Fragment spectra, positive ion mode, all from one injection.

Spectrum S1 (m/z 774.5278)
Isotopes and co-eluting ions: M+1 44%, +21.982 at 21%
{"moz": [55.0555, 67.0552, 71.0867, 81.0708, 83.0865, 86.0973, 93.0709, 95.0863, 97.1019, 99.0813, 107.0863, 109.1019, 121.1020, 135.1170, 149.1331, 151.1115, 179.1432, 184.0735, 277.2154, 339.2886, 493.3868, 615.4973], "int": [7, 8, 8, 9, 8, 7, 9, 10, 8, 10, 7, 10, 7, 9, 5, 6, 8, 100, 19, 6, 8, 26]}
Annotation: Likely formula C41H76NO10P ([M+H]+, ion C41H77NO10P+). Likely class: Glycerophospholipids. Estimated probability 0.73. RT = 2.2 min CE 30.
Peak formulas, by exact mass: 184.0735 C5H15NO4P+; 179.1432 C12H19O+; 149.1331 C11H17+; 135.1170 C10H15+; 121.1020 C9H13+; 109.1019 C8H13+; 107.0863 C8H11+; 99.0813 C6H11O+; 97.1019 C7H13+; 95.0863 C7H11+; 93.0709 C7H9+; 86.0973 C5H12N+; 83.0865 C6H11+; 81.0708 C6H9+; 71.0867 C5H11+; 67.0552 C5H7+; 55.0555 C4H7+

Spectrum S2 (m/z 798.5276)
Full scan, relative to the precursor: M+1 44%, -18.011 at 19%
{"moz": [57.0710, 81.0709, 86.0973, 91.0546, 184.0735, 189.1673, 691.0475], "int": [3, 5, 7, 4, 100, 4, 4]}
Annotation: Likely formula C43H76NO10P ([M+H]+, ion C43H77NO10P+). This scan alone may not settle the call. Estimated probability 0.72. RT = 2.2 min CE 30.
Peak formulas, by exact mass: 184.0735 C5H15NO4P+; 86.0973 C5H12N+; 81.0709 C6H9+

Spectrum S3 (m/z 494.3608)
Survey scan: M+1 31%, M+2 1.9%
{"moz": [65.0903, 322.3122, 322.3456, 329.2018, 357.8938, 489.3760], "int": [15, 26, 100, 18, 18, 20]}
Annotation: Composition C25H53NO6P+; not identified further. This scan alone may not settle the call. RT = 2.2 min CE 30.

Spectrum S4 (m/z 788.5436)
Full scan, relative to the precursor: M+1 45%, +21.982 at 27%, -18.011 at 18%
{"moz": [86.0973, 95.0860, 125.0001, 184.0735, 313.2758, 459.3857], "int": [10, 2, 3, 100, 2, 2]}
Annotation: Likely the lipid PS 36:2 (C42H78NO10P, [M+H]+). Estimated probability 0.84. RT = 2.2 min CE 30.
Peak formulas, by exact mass: 184.0735 C5H15NO4P+; 86.0973 C5H12N+

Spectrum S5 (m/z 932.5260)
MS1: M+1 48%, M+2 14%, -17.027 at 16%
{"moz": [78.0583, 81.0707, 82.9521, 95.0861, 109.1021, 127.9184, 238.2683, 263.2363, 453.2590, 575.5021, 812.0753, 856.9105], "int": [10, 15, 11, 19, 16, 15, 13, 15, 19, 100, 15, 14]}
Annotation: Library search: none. Formula: undetermined. RT = 2.2 min CE 30.

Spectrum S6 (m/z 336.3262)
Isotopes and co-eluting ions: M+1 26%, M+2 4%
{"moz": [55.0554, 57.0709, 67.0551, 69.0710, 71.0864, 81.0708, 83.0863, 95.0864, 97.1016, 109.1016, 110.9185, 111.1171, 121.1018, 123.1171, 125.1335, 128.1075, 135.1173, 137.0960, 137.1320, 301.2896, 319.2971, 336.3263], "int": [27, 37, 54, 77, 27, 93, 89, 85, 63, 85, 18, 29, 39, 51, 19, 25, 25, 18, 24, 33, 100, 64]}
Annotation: Composition C22H42NO+; not identified further. Estimated probability 0.99. RT = 2.2 min CE 30.
Peak formulas, by exact mass: 336.3263 C22H42NO+ (precursor); 301.2896 C22H37+; 137.0960 C9H13O+; 135.1173 C10H15+; 128.1075 C7H14NO+; 125.1335 C9H17+; 123.1171 C9H15+; 121.1018 C9H13+; 111.1171 C8H15+; 109.1016 C8H13+; 97.1016 C7H13+; 95.0864 C7H11+; 83.0863 C6H11+; 81.0708 C6H9+; 71.0864 C5H11+; 69.0710 C5H9+; 67.0551 C5H7+; 57.0709 C4H9+; 55.0554 C4H7+

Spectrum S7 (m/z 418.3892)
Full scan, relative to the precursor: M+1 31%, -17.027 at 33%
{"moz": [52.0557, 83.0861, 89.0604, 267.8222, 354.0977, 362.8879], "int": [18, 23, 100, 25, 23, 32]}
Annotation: Likely formula C24H48O4 ([M+NH4]+, ion C24H52NO4+). Likely class: Organooxygen compounds. This scan alone may not settle the call. Estimated probability 0.91. RT = 2.2 min CE 30.
Ranked candidates for C24H48O4 [M+NH4]+: 2-[2-[2-[(Z)-octadec-9-enoxy]ethoxy]ethoxy]ethanol, CCCCCCCCC=CCCCCCCCCOCCOCCOCCO 30%; something else 70%
Peak formulas, by exact mass: 83.0861 C6H11+

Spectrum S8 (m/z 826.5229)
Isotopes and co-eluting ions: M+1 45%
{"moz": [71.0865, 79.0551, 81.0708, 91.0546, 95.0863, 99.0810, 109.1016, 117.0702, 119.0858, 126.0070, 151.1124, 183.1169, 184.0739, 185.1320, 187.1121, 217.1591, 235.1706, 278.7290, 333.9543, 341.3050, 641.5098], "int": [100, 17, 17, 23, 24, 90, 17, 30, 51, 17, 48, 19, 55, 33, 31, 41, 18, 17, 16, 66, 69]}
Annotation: Likely the lipid PS 38:5;O (C44H76NO11P, [M+H]+). Estimated probability 0.76. RT = 2.2 min CE 30.
Peak formulas, by exact mass: 641.5098 C41H70O3P+; 235.1706 C15H23O2+; 217.1591 C15H21O+; 187.1121 C13H15O+; 184.0739 C5H15NO4P+; 151.1124 C10H15O+; 119.0858 C9H11+; 117.0702 C9H9+; 109.1016 C8H13+; 99.0810 C6H11O+; 95.0863 C7H11+; 91.0546 C7H7+; 81.0708 C6H9+; 79.0551 C6H7+; 71.0865 C5H11+

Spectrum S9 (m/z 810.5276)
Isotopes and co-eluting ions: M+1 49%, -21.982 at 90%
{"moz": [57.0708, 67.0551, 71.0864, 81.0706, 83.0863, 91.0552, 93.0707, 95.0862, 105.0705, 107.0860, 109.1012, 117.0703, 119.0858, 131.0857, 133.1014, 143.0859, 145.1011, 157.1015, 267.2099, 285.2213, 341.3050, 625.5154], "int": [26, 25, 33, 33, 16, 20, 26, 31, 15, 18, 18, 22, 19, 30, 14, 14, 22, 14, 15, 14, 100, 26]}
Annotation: Composition C44H77NO10P+; not identified further. Estimated probability 0.94. RT = 2.2 min CE 30.
Peak formulas, by exact mass: 267.2099 C13H32O3P+; 157.1015 C12H13+; 145.1011 C11H13+; 143.0859 C11H11+; 133.1014 C10H13+; 131.0857 C10H11+; 119.0858 C9H11+; 117.0703 C9H9+; 109.1012 C8H13+; 107.0860 C8H11+; 105.0705 C8H9+; 95.0862 C7H11+; 93.0707 C7H9+; 91.0552 C7H7+; 83.0863 C6H11+; 81.0706 C6H9+; 71.0864 C5H11+; 67.0551 C5H7+; 57.0708 C4H9+

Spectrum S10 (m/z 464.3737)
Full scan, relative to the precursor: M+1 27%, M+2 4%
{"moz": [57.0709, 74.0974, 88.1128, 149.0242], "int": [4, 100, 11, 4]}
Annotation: Ion formula probably C28H50NO4+. Estimated probability 0.75. RT = 2.2 min CE 30.
Peak formulas, by exact mass: 88.1128 C5H14N+; 74.0974 C4H12N+

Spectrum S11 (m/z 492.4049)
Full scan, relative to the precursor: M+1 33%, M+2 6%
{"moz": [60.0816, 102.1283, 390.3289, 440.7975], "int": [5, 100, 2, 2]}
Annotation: Ion formula probably C30H54NO4+. Estimated probability 0.70. RT = 2.2 min CE 30.
Peak formulas, by exact mass: 102.1283 C6H16N+; 60.0816 C3H10N+

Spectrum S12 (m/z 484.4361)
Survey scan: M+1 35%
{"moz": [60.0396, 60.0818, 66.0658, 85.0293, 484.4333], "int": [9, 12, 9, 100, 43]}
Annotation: Ion formula probably C29H58NO4+. Likely class: Fatty Acyls. Estimated probability 0.88. RT = 2.3 min CE 30.
Peak formulas, by exact mass: 484.4333 C29H58NO4+ (precursor); 85.0293 C4H5O2+; 60.0818 C3H10N+

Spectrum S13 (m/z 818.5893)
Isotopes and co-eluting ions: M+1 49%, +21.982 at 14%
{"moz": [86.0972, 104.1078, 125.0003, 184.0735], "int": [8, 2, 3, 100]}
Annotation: A weak lead: PC 36:2;O2, C44H84NO10P, [M+H]+. Estimated probability 0.67. RT = 2.3 min CE 30.
Peak formulas, by exact mass: 184.0735 C5H15NO4P+; 86.0972 C5H12N+

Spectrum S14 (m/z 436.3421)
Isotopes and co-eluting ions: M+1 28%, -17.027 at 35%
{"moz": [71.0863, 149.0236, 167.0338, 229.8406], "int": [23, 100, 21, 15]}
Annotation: Likely formula C26H42O4 ([M+NH4]+, ion C26H46NO4+). Likely class: Benzene and substituted derivatives. Estimated probability 0.93. RT = 2.3 min CE 30.
Ranked candidates for C26H42O4 [M+NH4]+: Dinonyl phthalate, CCCCCCCCCOC(=O)c1ccccc1C(=O)OCCCCCCCCC 11%; Octyl decyl phthalate, CCCCCCCCCCOC(=O)c1ccccc1C(=O)OCCCCCCCC 5%; 1-O-heptyl 2-O-undecyl benzene-1,2-dicarboxylate, CCCCCCCCCCCOC(=O)c1ccccc1C(=O)OCCCCCCC 4%; bis(2-ethylheptyl) benzene-1,2-dicarboxylate, CCCCCC(CC)COC(=O)c1ccccc1C(=O)OCC(CC)CCCCC 3%; something else 77%
Peak formulas, by exact mass: 149.0236 C8H5O3+; 71.0863 C5H11+

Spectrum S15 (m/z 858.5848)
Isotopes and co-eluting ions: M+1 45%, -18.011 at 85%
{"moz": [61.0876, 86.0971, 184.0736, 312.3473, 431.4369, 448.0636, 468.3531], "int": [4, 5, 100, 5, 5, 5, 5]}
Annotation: Tentatively CCCCCC=CCC(O)C(O)CCCCCCCC(=O)OCC(COP(=O)([O-])OCC[N+](C)(C)C)OC(=O)CCCCCCCCCCc1oc(CCC)c(C)c1C or a related isomer (C46H84NO11P, [M+H]+). Estimated probability 0.51. RT = 2.3 min CE 30.
Peak formulas, by exact mass: 184.0736 C5H15NO4P+; 86.0971 C5H12N+

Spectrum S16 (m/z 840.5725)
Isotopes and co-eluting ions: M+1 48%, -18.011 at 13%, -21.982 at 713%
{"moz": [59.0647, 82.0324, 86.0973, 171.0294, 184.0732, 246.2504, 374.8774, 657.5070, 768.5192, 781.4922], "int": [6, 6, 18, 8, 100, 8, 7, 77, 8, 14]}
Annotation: Ion formula probably C44H84NNaO10P+. Likely class: Glycerophospholipids. Another ion of the same compound would help confirm this. Estimated probability 0.80. RT = 2.3 min CE 30.
Peak formulas, by exact mass: 657.5070 C41H70O4P+; 184.0732 C9H12O4+•; 171.0294 C7H7O5+; 86.0973 C5H12N+

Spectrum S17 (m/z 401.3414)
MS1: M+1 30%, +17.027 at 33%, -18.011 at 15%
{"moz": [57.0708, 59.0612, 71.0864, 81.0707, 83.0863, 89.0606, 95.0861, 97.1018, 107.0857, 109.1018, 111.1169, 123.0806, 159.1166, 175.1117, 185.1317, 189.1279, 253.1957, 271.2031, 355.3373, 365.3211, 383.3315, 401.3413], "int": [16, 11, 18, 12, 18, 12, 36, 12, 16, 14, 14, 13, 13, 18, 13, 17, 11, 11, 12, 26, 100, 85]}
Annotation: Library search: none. Formula: undetermined. Mass differences fit CH2O2 to 355.3373. RT = 2.3 min CE 30.

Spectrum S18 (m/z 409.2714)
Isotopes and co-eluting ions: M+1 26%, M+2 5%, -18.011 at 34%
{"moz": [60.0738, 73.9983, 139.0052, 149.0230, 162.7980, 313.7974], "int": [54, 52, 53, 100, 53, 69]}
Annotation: Composition C22H42KO4+; not identified further. Another ion of the same compound would help confirm this. Much of the strong signal is not assigned to this ion. RT = 2.3 min CE 30.

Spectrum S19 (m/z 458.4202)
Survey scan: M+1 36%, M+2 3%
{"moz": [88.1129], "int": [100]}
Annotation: Ion formula probably C27H56NO4+. This scan alone may not settle the call. Estimated probability 0.89. RT = 2.3 min CE 30.
Peak formulas, by exact mass: 88.1129 C5H14N+

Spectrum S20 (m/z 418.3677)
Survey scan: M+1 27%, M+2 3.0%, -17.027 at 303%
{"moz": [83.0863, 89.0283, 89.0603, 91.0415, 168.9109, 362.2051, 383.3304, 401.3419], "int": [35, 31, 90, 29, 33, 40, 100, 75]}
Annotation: Composition C27H48NO2+; not identified further. RT = 2.3 min CE 30.

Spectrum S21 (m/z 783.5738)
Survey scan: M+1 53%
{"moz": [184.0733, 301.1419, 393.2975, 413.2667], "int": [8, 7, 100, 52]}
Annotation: Likely formula C46H80O8 ([M+Na]+, ion C46H80NaO8+). RT = 2.3 min CE 30.

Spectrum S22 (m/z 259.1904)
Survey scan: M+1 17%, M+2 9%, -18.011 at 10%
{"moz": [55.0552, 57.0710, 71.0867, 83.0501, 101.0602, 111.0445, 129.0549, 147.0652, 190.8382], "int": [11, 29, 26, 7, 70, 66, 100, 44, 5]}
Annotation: [M+H]+ of C14H26O4; probably Mono(2-ethylhexyl) adipate, CCCCC(CC)COC(=O)CCCCC(=O)O or a near isomer. Estimated probability 0.83. RT = 2.3 min CE 30.
Ranked candidates for C14H26O4 [M+H]+: Mono(2-ethylhexyl) adipate, CCCCC(CC)COC(=O)CCCCC(=O)O 32%; Diisobutyl adipate, CC(C)COC(=O)CCCCC(=O)OCC(C)C 4%; something else 64%
Peak formulas, by exact mass: 147.0652 C6H11O4+; 129.0549 C6H9O3+; 111.0445 C6H7O2+; 101.0602 C5H9O2+; 83.0501 C5H7O+; 71.0867 C5H11+; 57.0710 C4H9+; 55.0552 C4H7+

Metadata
Source: Homo sapiens
Instrument: Thermo Q Exactive Orbitrap
Extract: methanol
Material: whole blood
Clinical group: healthy control
Method: reversed-phase C18, positive mode
Run details: chromatography: Reversed phase; Phenomenex Kinetex C18 (30 x 2.1mm,1.7um); disease state: Healthy control
Title: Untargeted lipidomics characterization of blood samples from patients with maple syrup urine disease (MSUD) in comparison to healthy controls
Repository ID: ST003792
